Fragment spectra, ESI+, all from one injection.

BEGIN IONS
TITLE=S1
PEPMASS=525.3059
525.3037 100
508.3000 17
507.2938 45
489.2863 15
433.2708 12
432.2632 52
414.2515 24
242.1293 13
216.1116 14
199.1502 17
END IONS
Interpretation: Best ion formula, uncertain: C28H45O9+. This scan alone may not settle the call. Eluted at 4.2 min.
Peak formulas, by exact mass: 199.1502 C15H19+; 489.2863 C28H41O7+ (loss of 2 H2O); 507.2938 C28H43O8+ (loss of H2O); 525.3037 precursor

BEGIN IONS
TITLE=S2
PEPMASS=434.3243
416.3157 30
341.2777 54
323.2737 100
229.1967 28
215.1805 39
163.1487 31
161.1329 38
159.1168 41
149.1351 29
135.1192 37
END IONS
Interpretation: Tentatively Glycolithocholic acid, CC(CCC(=O)NCC(=O)O)C1CCC2C3CCC4CC(O)CCC4(C)C3CCC12C (C26H43NO4, [M+H]+). Likely class: Steroids and steroid derivatives. Eluted at 5.7 min.
Peak formulas, by exact mass: 159.1168 C12H15+; 161.1329 C12H17+; 163.1487 C12H19+; 215.1805 C16H23+; 229.1967 C17H25+; 323.2737 C24H35+ (loss of C2H9NO4); 416.3157 C26H42NO3+ (loss of H2O)
Chance of each structure for C26H43NO4 [M+H]+: 63% Glycolithocholic acid, CC(CCC(=O)NCC(=O)O)C1CCC2C3CCC4CC(O)CCC4(C)C3CCC12C; 5% CC(CCC(=O)O)C1CCC2C3CCC4CC(OC(=O)CN)CCC4(C)C3CCC12C; 32% something else

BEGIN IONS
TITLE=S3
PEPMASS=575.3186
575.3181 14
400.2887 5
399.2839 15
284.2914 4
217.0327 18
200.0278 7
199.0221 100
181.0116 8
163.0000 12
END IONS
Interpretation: Likely lithocholoyl-3-O-(beta-glucuronate), CC(CCC(=O)O)C1CCC2C3CCC4CC(OC5OC(C(=O)O)C(O)C(O)C5O)CCC4(C)C3CCC12C or a close isomer (C30H48O9, [M+Na]+). Likely class: Steroids and steroid derivatives. Eluted at 5.4 min.
Peak formulas, by exact mass: 163.0000 C6H4NaO4+; 399.2839 C24H40NaO3+ (loss of C6H8O6); 575.3181 precursor
Chance of each structure for C30H48O9 [M+Na]+: 21% lithocholoyl-3-O-(beta-glucuronate), CC(CCC(=O)O)C1CCC2C3CCC4CC(OC5OC(C(=O)O)C(O)C(O)C5O)CCC4(C)C3CCC12C; 79% something else

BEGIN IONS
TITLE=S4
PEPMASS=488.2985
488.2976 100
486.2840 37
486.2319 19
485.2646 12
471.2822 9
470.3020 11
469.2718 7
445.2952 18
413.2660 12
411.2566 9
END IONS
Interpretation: Best ion formula, uncertain: C26H43NNaO6+. This scan alone may not settle the call. Eluted at 5.3 min.

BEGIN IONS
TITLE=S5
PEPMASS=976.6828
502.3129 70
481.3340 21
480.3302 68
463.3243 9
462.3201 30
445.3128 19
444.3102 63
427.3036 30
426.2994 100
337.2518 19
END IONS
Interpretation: Best ion formula, uncertain: C54H94N3O12+. This ion alone may not settle the call. Eluted at 4.9 min.

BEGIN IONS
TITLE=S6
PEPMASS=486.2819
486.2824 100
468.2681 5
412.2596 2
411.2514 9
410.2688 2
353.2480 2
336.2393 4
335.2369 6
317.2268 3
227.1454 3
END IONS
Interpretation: C26H41NNaO6+; most likely C26H41NO6 as [M+Na]+. No structure assigned. Likely class: Steroids and steroid derivatives. Eluted at 4.3 min.
Peak formulas, by exact mass: 227.1454 C16H19O+; 336.2393 C16H34NO6+ (loss of C10H7Na); 411.2514 C24H36NaO4+ (loss of C2H5NO2); 468.2681 C26H39NNaO5+ (loss of H2O); 486.2824 precursor
Chance of each structure for C26H41NO6 [M+Na]+: 48% 7-oxo-glycodeoxycholate, CC(CCC(=O)NCC(=O)O)C1CCC2C3C(=O)CC4CC(O)CCC4(C)C3CC(O)C12C; 52% something else

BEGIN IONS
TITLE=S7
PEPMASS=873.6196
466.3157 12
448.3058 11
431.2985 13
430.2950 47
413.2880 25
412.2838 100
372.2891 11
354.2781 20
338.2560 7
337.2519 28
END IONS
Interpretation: C50H85N2O10+; most likely C50H81NO10 as [M+NH4]+. No structure assigned. Eluted at 4.6 min.
Peak formulas, by exact mass: 354.2781 C24H36NO+; 372.2891 C24H38NO2+; 412.2838 C26H38NO3+; 430.2950 C26H40NO4+; 448.3058 C26H42NO5+
Chance of each structure: 20% CC(CCC(=O)NCC(=O)OC1CCC2(C)C(C1)CC(O)C1C2CC(O)C2(C)C(C(C)CCC(=O)O)CCC12)C1CCC2C3C(O)CC4CC(O)CCC4(C)C3CC(O)C12C as [M+NH4]+; 6% CC(CCC(=O)NC(O)C(O)NC(=O)CCC(C)C1CCC2C3C(O)CC4CC(O)CCC4(C)C3CC(O)C12C)C1CCC2C3C(O)CC4CC(O)CCC4(C)C3CC(O)C12C as [M+H]+ (in silico); 5% CC(CCC(=O)OC1CCC2(C)C(C1)CC(O)C1C2CC(O)C2(C)C(C(C)CCC(=O)NCC(=O)O)CCC12)C1CCC2C3C(O)CC4CC(O)CCC4(C)C3CC(O)C12C as [M+NH4]+; 69% something else

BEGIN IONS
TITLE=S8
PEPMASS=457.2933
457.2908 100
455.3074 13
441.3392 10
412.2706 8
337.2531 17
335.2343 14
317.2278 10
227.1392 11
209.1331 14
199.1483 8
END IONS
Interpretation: Best ion formula, uncertain: C28H41O5+. Eluted at 5.6 min.

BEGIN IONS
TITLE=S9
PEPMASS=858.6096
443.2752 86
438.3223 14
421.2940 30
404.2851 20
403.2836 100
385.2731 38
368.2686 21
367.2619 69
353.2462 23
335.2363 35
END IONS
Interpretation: Likely COC(=O)CCC(C)C1CCC2C3C(O)CC4CC(O)CCC4(C)C3CC(=O)C12C or a close isomer (C25H40O5, [2M+NH4]+). This ion alone may not settle the call. Eluted at 5.3 min.
Peak formulas, by exact mass: 335.2363 C24H31O+; 353.2462 C24H33O2+; 367.2619 C25H35O2+; 368.2686 C17H38NO7+; 385.2731 C25H37O3+; 403.2836 C25H39O4+; 438.3223 C25H44NO5+; 443.2752 C34H35+

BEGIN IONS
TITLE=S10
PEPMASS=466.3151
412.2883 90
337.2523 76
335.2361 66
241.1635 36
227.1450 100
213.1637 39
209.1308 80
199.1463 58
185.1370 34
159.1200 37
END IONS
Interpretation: [M+H]+ of C26H43NO6, probably glycocholic acid, CC(CCC(=O)NCC(=O)O)C1CCC2C3C(O)CC4CC(O)CCC4(C)C3CC(O)C12C. Likely class: Steroids and steroid derivatives. Eluted at 5.7 min.
Peak formulas, by exact mass: 209.1308 C16H17+; 213.1637 C16H21+; 227.1450 C16H19O+; 335.2361 C24H31O+ (loss of C2H13NO5); 337.2523 C24H33O+ (loss of C2H11NO5); 412.2883 C26H38NO3+ (loss of 3 H2O)
Chance of each structure for C26H43NO6 [M+H]+: 81% glycocholic acid, CC(CCC(=O)NCC(=O)O)C1CCC2C3C(O)CC4CC(O)CCC4(C)C3CC(O)C12C; 19% something else

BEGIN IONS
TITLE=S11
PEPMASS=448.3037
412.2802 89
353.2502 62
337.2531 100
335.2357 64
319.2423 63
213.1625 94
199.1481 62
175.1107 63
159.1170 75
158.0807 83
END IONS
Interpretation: Likely glycocholic acid, CC(CCC(=O)NCC(=O)O)C1CCC2C3C(O)CC4CC(O)CCC4(C)C3CC(O)C12C or a close isomer (C26H43NO6, [M+H-H2O]+). Likely class: Steroids and steroid derivatives. Eluted at 4.2 min.
Peak formulas, by exact mass: 158.0807 C7H12NO3+; 159.1170 C12H15+; 175.1107 C12H15O+; 199.1481 C15H19+; 213.1625 C16H21+; 319.2423 C24H31+ (loss of C2H11NO5); 335.2357 C24H31O+ (loss of C2H11NO4); 337.2531 C24H33O+ (loss of C2H9NO4); 353.2502 C24H33O2+ (loss of C2H9NO3)

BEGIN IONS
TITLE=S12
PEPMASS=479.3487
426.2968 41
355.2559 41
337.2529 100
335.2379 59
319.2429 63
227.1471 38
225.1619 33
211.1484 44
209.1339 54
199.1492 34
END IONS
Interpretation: C27H47N2O5+; most likely C27H43NO5 as [M+NH4]+. No structure assigned. Likely class: Steroids and steroid derivatives. This scan alone may not settle the call. Eluted at 5.2 min.
Peak formulas, by exact mass: 199.1492 C15H19+; 209.1339 C16H17+; 211.1484 C16H19+; 319.2429 C24H31+ (loss of C3H16N2O5); 335.2379 C24H31O+ (loss of C3H16N2O4); 337.2529 C24H33O+ (loss of C3H14N2O4); 426.2968 C27H40NO3+ (loss of 2 H2O + NH3)
Chance of each structure for C27H43NO5 [M+NH4]+: 37% 7-oxoalaninolithocholic acid, CC(NC(=O)CCC(C)C1CCC2C3C(=O)CC4CC(O)CCC4(C)C3CCC12C)C(=O)O; 63% something else

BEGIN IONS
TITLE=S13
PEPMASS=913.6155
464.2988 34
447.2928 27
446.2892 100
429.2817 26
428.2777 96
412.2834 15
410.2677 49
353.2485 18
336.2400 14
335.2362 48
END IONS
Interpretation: Best ion formula, uncertain: C52H85N2O11+. This scan alone may not settle the call. Eluted at 4.4 min.
Peak formulas, by exact mass: 353.2485 C24H33O2+; 410.2677 C26H36NO3+; 412.2834 C26H38NO3+
Chance of each structure for C52H84N2O11 [M+H]+: 32% CC(CCC(=O)NCC(=O)OC1CCC2(C)C(C1)CC(O)C1C2CC(O)C2(C)C(C(C)CCC(=O)NCC(=O)O)CCC12)C1CCC2C3C(O)CC4CC(O)CCC4(C)C3CC(O)C12C; 68% something else

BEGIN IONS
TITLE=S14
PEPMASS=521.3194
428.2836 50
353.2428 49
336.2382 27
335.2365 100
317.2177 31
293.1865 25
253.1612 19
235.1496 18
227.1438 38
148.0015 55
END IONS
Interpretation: Best ion formula, uncertain: C28H45N2O7+. Likely class: Steroids and steroid derivatives. Eluted at 4.2 min.
Peak formulas, by exact mass: 227.1438 C16H19O+; 235.1496 C18H19+; 253.1612 C18H21O+; 293.1865 C16H25N2O3+; 335.2365 C19H31N2O3+ (loss of C9H14O4); 353.2428 C19H33N2O4+ (loss of C9H12O3); 428.2836 C26H38NO4+ (loss of C2H7NO3)

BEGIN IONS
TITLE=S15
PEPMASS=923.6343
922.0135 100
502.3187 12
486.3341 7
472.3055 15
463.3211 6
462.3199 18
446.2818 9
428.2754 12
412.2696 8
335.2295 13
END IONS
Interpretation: Best ion formula, uncertain: C54H87N2O10+. This ion alone may not settle the call. Much of the strong signal is not assigned to this ion. Eluted at 5.2 min.

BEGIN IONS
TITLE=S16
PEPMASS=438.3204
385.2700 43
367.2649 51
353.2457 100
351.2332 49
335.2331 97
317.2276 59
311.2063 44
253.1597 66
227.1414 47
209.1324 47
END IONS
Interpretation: Best ion formula, uncertain: C25H44NO5+. Eluted at 5.4 min.

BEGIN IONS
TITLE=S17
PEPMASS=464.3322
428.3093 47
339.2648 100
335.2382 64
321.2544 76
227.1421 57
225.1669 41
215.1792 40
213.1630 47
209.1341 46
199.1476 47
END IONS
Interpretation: Composition C27H46NO5+; not identified further. Likely class: Steroids and steroid derivatives. Eluted at 5.5 min.
Peak formulas, by exact mass: 199.1476 C15H19+; 209.1341 C16H17+; 213.1630 C16H21+; 215.1792 C16H23+; 227.1421 C16H19O+; 335.2382 C24H31O+ (loss of C3H15NO4)

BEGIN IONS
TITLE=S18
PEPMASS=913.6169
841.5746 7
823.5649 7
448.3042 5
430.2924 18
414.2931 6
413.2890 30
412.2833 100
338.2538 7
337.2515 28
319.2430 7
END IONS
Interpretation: Tentatively CC(CCC(=O)NCC(=O)OC1CCC2(C)C(C1)CC(O)C1C2CC(O)C2(C)C(C(C)CCC(=O)NCC(=O)O)CCC12)C1CCC2C3C(O)CC4CC(O)CCC4(C)C3CC(O)C12C (C52H84N2O11, [M+H]+). Eluted at 5.9 min.
Peak formulas, by exact mass: 319.2430 C24H31+; 412.2833 C26H38NO3+; 841.5746 C52H77N2O7+ (loss of H8O4)
Chance of each structure for C52H84N2O11 [M+H]+: 61% CC(CCC(=O)NCC(=O)OC1CCC2(C)C(C1)CC(O)C1C2CC(O)C2(C)C(C(C)CCC(=O)NCC(=O)O)CCC12)C1CCC2C3C(O)CC4CC(O)CCC4(C)C3CC(O)C12C; 39% something else

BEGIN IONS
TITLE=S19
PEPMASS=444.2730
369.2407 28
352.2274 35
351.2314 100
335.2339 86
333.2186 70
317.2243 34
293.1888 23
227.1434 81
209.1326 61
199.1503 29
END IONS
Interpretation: Best ion formula, uncertain: C26H38NO5+. Eluted at 4.2 min.
Peak formulas, by exact mass: 199.1503 C15H19+; 209.1326 C16H17+; 227.1434 C16H19O+; 293.1888 C21H25O+ (loss of C5H13NO4); 317.2243 C24H29+ (loss of C2H9NO5); 333.2186 C24H29O+ (loss of C2H9NO4); 351.2314 C24H31O2+ (loss of C2H7NO3); 352.2274 C23H30NO2+ (loss of C3H8O3); 369.2407 C24H33O3+ (loss of C2H5NO2)

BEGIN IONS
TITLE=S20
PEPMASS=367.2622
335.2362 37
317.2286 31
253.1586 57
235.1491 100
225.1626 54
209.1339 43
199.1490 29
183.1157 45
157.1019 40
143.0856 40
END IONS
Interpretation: Best ion formula, uncertain: C25H35O2+. This scan alone may not settle the call. Eluted at 5.3 min.
Peak formulas, by exact mass: 143.0856 C11H11+; 157.1019 C12H13+; 183.1157 C14H15+ (loss of C11H20O2); 199.1490 C15H19+ (loss of C10H16O2); 209.1339 C16H17+ (loss of C9H18O2); 225.1626 C17H21+ (loss of C8H14O2); 235.1491 C18H19+ (loss of C7H16O2); 253.1586 C18H21O+ (loss of C7H14O); 317.2286 C24H29+ (loss of CH6O2); 335.2362 C24H31O+ (loss of CH4O)

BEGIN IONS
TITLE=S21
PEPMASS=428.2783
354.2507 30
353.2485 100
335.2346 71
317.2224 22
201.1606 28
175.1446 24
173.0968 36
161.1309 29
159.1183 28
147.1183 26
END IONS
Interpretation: Best ion formula, uncertain: C26H38NO4+. Eluted at 5.7 min.
Peak formulas, by exact mass: 147.1183 C11H15+; 159.1183 C12H15+; 173.0968 C12H13O+; 335.2346 C24H31O+ (loss of C2H7NO3); 353.2485 C24H33O2+ (loss of C2H5NO2)

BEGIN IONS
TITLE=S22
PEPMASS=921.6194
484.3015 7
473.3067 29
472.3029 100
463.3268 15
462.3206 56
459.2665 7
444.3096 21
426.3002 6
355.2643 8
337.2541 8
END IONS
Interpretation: Best ion formula, uncertain: C52H86N2NaO10+. Eluted at 5.1 min.

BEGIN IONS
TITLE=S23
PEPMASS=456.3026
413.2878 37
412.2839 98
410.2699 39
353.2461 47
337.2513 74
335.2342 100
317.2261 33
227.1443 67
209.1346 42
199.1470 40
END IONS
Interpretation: Best ion formula, uncertain: C21H47NO7P+. This scan alone may not settle the call. Eluted at 5.6 min.
Peak formulas, by exact mass: 199.1470 C15H19+; 209.1346 C16H17+; 227.1443 C16H19O+; 335.2342 C17H36O4P+ (loss of C4H11NO3); 337.2513 C17H38O4P+ (loss of C4H9NO3); 353.2461 C17H38O5P+ (loss of C4H9NO2); 410.2699 C19H41NO6P+ (loss of C2H6O); 412.2839 C19H43NO6P+ (loss of C2H4O)
Chance of each structure for C21H46NO7P [M+H]+: 11% CCCCCCCCCCCCCC(COCC(O)COP(=O)(O)OCCN)OC; 89% something else

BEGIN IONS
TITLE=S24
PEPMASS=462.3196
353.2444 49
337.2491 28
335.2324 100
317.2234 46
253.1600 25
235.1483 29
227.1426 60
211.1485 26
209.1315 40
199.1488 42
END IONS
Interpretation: Composition C27H44NO5+; not identified further. Likely class: Steroids and steroid derivatives. Eluted at 5.3 min.
Peak formulas, by exact mass: 199.1488 C15H19+; 209.1315 C16H17+; 211.1485 C16H19+; 227.1426 C16H19O+; 235.1483 C18H19+; 253.1600 C18H21O+; 353.2444 C24H33O2+ (loss of C3H11NO3)

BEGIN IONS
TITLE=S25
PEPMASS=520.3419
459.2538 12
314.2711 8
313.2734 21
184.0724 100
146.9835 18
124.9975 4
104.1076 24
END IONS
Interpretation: Tentatively the lipid LPC 18:2 (C26H50NO7P, [M+H]+). Eluted at 5.8 min.
Peak formulas, by exact mass: 104.1076 C5H14NO+; 146.9835 C4H4O4P+; 184.0724 C5H15NO4P+; 313.2734 C19H37O3+; 314.2711 C18H36NO3+

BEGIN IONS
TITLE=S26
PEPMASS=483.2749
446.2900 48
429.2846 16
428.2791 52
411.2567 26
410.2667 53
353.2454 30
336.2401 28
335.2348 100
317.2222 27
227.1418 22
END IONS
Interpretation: C26H43O6S+; most likely C26H46O8S as [M+H-2H2O]+. No structure assigned. Likely class: Steroids and steroid derivatives. This scan alone may not settle the call. Eluted at 4.3 min.
Peak formulas, by exact mass: 227.1418 C16H19O+; 335.2348 C24H31O+ (loss of C2H12O5S); 353.2454 C24H33O2+ (loss of C2H10O4S)

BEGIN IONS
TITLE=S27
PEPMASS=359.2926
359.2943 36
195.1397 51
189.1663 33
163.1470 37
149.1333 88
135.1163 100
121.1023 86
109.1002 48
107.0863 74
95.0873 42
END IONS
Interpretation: Tentatively Lithocholic acid, CC(CCC(=O)O)C1CCC2C3CCC4CC(O)CCC4(C)C3CCC12C or a related isomer (C24H40O3, [M+H-H2O]+). Likely class: Steroids and steroid derivatives. Eluted at 5.4 min.
Peak formulas, by exact mass: 95.0873 C7H11+; 107.0863 C8H11+; 109.1002 C8H13+; 121.1023 C9H13+; 135.1163 C10H15+; 149.1333 C11H17+; 163.1470 C12H19+ (loss of C12H20O2); 195.1397 C12H19O2+ (loss of C12H20); 359.2943 precursor
Chance of each structure for C24H40O3 [M+H-H2O]+: 24% Lithocholic acid, CC(CCC(=O)O)C1CCC2C3CCC4CC(O)CCC4(C)C3CCC12C; 4% CC(CCC(=O)O)C1CCC2C3CCC4CCCC(O)C4(C)C3CCC12C; 3% CC(CCC1CCC2C3CCC4CC(O)CCC4(C)C3CCC12C)C(=O)O; 69% something else

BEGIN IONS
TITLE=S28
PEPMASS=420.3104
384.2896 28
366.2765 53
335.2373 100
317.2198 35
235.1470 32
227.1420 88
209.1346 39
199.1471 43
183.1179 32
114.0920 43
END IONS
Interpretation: Best ion formula, uncertain: C25H42NO4+. Eluted at 4.4 min.
Peak formulas, by exact mass: 114.0920 C6H12NO+; 183.1179 C14H15+; 199.1471 C15H19+; 209.1346 C16H17+; 227.1420 C16H19O+ (loss of C9H23NO3); 335.2373 C24H31O+ (loss of CH11NO3); 384.2896 C25H38NO2+ (loss of 2 H2O)

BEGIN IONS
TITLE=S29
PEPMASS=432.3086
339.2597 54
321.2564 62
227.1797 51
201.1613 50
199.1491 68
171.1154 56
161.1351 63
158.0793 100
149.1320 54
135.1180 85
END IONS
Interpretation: Composition C26H42NO4+; not identified further. Eluted at 4.4 min.
Peak formulas, by exact mass: 135.1180 C10H15+; 149.1320 C11H17+; 171.1154 C13H15+; 199.1491 C15H19+; 227.1797 C17H23+; 321.2564 C24H33+ (loss of C2H9NO4)

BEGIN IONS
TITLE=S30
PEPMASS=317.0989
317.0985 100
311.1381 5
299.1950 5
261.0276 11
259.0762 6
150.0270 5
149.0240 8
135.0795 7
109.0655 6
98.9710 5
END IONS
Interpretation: Composition C15H18NaO6+; not identified further. This ion alone may not settle the call. Eluted at 5.4 min.

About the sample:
Source given for the study: animalia
MS platform: maXis
Preparation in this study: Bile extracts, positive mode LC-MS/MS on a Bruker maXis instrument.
Method: positive mode LC-MS/MS, maXis
Material: bile
Title: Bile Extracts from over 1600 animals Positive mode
Tags: Bile Acids, Animals, Bile Salts
